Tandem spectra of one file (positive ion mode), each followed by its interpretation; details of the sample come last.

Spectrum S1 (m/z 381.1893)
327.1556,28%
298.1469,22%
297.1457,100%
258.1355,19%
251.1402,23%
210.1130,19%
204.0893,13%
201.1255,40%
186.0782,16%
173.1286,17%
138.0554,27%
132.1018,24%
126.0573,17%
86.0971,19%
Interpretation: C15H29N2O9+; most likely C15H28N2O9 as [M+H]+. No structure assigned. Class: Carboxylic acids and derivatives. (p = 0.87). Observed at 47 s.
Assigned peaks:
- 327.1556 C15H23N2O6+ (loss of 3 H2O)
- 297.1457 C14H21N2O5+ (loss of CH8O4)
- 258.1355 C12H20NO5+
- 251.1402 C13H19N2O3+
- 173.1286 C8H17N2O2+
- 138.0554 C7H8NO2+
- 132.1018 C6H14NO2+
- 86.0971 C5H12N+

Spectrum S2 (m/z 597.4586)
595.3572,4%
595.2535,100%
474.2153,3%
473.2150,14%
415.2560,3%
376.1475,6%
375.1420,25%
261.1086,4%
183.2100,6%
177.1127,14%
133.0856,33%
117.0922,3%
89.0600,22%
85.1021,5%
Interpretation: Best ion formula, uncertain: C31H65O10+. A better scan would help confirm this. Much of the strong signal is not assigned to this ion. Observed at 456 s.

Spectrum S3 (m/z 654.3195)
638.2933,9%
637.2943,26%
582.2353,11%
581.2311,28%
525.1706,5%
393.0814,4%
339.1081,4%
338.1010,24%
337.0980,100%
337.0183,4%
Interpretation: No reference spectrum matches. Formula candidates: C31H48N3O12+, score 0.26; C38H44N3O7+, score 0.11. Losses from the precursor: NH3 to 637.2943. Observed at 499 s.

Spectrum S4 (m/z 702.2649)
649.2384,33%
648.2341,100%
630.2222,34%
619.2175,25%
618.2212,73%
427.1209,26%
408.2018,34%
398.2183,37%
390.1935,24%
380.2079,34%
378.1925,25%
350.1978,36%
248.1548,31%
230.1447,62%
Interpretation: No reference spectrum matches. Formula: undetermined. Losses from the precursor: 3 H2O to 648.2341. Observed at 148 s.

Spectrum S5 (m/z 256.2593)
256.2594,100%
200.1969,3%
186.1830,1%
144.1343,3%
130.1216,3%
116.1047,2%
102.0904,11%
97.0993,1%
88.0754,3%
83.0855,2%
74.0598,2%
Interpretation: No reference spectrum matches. Formula: undetermined. Losses from the precursor: C4H8 to 200.1969. Fragments with one fitting formula: 97.0993 C7H13+. Observed at 468 s.

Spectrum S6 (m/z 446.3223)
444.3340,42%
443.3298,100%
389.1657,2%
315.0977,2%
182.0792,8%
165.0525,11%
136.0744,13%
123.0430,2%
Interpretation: Ion formula C27H44NO4+; adduct and structure open. Much of the strong signal is not assigned to this ion. Observed at 465 s.

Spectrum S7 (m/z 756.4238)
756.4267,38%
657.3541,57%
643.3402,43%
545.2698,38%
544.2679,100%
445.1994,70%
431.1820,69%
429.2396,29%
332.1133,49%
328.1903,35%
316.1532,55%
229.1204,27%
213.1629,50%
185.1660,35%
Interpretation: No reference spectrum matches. Formula candidates: C44H58N3O8+, score 0.12; C37H62N3O13+, score 0.10. Observed at 276 s.

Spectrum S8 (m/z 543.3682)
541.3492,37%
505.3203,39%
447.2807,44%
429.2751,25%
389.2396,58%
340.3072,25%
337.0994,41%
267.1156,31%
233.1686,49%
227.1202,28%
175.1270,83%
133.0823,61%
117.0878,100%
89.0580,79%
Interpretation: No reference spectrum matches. Formula: undetermined. Fragments with one fitting formula: 89.0580 C4H9O2+. Observed at 474 s.

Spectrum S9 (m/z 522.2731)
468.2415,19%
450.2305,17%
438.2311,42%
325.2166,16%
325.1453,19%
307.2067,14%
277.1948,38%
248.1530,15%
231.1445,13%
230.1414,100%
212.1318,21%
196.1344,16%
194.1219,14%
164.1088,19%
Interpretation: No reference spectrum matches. Formula: undetermined. Losses from the precursor: 3 H2O to 468.2415. Observed at 92 s.

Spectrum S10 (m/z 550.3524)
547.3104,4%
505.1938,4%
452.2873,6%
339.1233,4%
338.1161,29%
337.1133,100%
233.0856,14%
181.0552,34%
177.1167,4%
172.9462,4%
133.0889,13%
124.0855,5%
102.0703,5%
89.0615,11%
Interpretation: Ion formula C26H52N3O7S+; adduct and structure open. Another ion of the same compound would help confirm this. Observed at 265 s.

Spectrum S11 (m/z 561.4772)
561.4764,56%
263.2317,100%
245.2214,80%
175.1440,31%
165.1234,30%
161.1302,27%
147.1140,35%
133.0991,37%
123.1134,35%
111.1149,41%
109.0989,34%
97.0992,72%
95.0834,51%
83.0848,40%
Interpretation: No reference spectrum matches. Formula: undetermined. Fragments with one fitting formula: 83.0848 C6H11+. Observed at 486 s.

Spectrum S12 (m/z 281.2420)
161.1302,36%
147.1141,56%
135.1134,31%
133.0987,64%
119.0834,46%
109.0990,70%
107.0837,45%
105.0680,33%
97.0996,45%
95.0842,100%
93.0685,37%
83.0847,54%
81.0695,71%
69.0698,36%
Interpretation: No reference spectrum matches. Formula: undetermined. Fragments with one fitting formula: 69.0698 C5H9+. Observed at 485 s.

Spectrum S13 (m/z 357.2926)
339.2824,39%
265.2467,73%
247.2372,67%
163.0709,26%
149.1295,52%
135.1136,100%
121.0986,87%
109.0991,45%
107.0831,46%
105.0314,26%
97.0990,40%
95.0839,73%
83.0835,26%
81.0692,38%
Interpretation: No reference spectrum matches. Formula: undetermined. Losses from the precursor: H2O to 339.2824. Observed at 487 s.

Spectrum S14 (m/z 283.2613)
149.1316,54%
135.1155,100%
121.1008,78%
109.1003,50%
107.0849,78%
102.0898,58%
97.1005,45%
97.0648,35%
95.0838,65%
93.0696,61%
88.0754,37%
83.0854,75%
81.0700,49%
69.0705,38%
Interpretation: C18H35O2+; most likely C18H34O2 as [M+H]+. No structure assigned. (p = 0.84). Observed at 513 s.
Assigned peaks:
- 149.1316 C11H17+
- 135.1155 C10H15+
- 121.1008 C9H13+
- 109.1003 C8H13+
- 107.0849 C8H11+
- 97.1005 C7H13+
- 97.0648 C6H9O+
- 95.0838 C7H11+
- 93.0696 C7H9+
- 83.0854 C6H11+
- 81.0700 C6H9+
- 69.0705 C5H9+

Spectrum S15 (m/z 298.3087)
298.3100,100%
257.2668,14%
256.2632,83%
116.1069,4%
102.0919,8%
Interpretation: C19H40NO+; most likely C19H39NO as [M+H]+. No structure assigned. Class: Fatty Acyls. (p = 0.99). Observed at 525 s.
Possible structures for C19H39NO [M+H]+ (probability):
- Hexadecanoic acid propylamide, CCCCCCCCCCCCCCCC(=O)NCCC (0.15)
- Palmitoylisopropylamide, CCCCCCCCCCCCCCCC(=O)NC(C)C (0.09)
- other (0.76)
Assigned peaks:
- 298.3100 C19H40NO+ (precursor)
- 256.2632 C16H34NO+ (loss of C3H6)
- 116.1069 C6H14NO+
- 102.0919 C5H12NO+

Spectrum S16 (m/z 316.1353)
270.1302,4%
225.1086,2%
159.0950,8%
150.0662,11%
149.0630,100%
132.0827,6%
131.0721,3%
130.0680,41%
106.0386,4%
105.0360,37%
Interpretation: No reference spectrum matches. Formula candidates: C13H22N3O4S+, score 0.10. Observed at 128 s.

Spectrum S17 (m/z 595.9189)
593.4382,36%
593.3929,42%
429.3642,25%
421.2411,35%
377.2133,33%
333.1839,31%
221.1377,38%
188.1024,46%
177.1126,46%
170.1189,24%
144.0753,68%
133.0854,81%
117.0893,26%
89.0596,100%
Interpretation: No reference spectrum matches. Formula: undetermined. Fragments with one fitting formula: 144.0753 C5H10N3O2+, 89.0596 C4H9O2+. Observed at 546 s.

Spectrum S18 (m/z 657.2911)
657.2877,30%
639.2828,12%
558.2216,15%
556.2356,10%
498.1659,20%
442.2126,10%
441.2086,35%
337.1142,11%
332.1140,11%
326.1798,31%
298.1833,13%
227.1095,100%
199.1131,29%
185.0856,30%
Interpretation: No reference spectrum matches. Formula candidates: C36H41N4O8+, score 0.11. Losses from the precursor: H2O to 639.2828. Observed at 150 s.

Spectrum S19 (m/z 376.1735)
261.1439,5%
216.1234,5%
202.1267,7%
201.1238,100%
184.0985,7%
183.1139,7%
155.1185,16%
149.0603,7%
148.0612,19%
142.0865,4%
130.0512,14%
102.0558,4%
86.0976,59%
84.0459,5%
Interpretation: Tentatively Asp-Leu-Glu, CC(C)CC(NC(=O)C(N)CC(=O)O)C(=O)NC(CCC(=O)O)C(=O)O or a related isomer (C15H25N3O8, [M+H]+). (p = 0.52). Observed at 46 s.
Possible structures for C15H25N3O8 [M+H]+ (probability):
- Asp-Ile-Glu, CCC(C)C(NC(=O)C(N)CC(=O)O)C(=O)NC(CCC(=O)O)C(=O)O (0.11)
- Asp-Leu-Glu, CC(C)CC(NC(=O)C(N)CC(=O)O)C(=O)NC(CCC(=O)O)C(=O)O (0.09)
- CC(C)CC(NC(=O)CC(N)C(=O)O)C(=O)NC(CCC(=O)O)C(=O)O (in silico) (0.04)
- other (0.76)
Assigned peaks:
- 261.1439 C11H21N2O5+
- 216.1234 C10H18NO4+
- 201.1238 C9H17N2O3+
- 184.0985 C9H14NO3+
- 183.1139 C9H15N2O2+
- 155.1185 C8H15N2O+
- 149.0603 C9H9O2+
- 148.0612 C5H10NO4+
- 142.0865 C7H12NO2+
- 130.0512 C5H8NO3+
- 102.0558 C4H8NO2+
- 86.0976 C5H12N+
- 84.0459 C4H6NO+

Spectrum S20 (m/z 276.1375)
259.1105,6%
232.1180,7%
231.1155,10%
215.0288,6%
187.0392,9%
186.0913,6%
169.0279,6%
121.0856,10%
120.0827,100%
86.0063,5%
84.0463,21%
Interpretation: Tentatively Cyclo(S-Phe-S-Gln), NC(=O)CCC1NC(=O)C(Cc2ccccc2)NC1=O or a related isomer (C14H17N3O3, [M+H]+). (p = 0.64). Observed at 77 s.
Possible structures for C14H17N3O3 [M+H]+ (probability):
- Cyclo(S-Phe-S-Gln), NC(=O)CCC1NC(=O)C(Cc2ccccc2)NC1=O (0.64)
- other (0.36)
Assigned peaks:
- 259.1105 C14H15N2O3+ (loss of NH3)
- 231.1155 C13H15N2O2+ (loss of CH3NO)
- 187.0392 C11H7O3+ (loss of C3H11N3)
- 186.0913 C12H12NO+ (loss of C2H6N2O2)
- 120.0827 C8H10N+
- 84.0463 C4H6NO+

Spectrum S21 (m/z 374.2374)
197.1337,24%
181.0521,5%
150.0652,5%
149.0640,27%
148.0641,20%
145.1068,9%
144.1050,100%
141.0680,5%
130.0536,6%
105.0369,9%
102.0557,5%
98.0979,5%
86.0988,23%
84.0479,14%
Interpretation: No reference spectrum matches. Formula: undetermined. Fragments with one fitting formula: 102.0557 C4H8NO2+, 98.0979 C6H12N+. Observed at 135 s.

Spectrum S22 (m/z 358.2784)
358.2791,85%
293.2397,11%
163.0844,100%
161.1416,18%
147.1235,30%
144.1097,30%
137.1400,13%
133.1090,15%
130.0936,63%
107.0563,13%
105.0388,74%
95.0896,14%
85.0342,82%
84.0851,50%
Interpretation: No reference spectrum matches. Formula: undetermined. Fragments with one fitting formula: 161.1416 C6H17N4O+, 147.1235 C5H15N4O+. Observed at 252 s.

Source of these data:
Sample origin: Homo sapiens
Instrument: maXis
Preparation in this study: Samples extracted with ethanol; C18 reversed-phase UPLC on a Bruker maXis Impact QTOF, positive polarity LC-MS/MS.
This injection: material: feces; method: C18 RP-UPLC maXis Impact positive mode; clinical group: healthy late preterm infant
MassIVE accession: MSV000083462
